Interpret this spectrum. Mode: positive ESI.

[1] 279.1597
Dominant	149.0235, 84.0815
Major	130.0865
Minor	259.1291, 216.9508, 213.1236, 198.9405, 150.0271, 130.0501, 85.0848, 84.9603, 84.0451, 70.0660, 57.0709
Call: Fragments with one fitting formula: 149.0235 C8H5O3+, 130.0865 C6H12NO2+, 84.0815 C5H10N+, 84.0451 C4H6NO+. Elutes at 10.9 min.

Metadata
Sample origin: Streptomyces nojiriensis
Mass spectrometer: Q Exactive HF
Preparation in this study: Culture extract analysed by LC-MS/MS on a Q Exactive HF; HPLC with UV detection at 310 and 420 nm; molecular networking on GNPS.
This injection: genotype: wild type; genome: CP071139; strain: JCM 3382; material: culture extract
Dataset: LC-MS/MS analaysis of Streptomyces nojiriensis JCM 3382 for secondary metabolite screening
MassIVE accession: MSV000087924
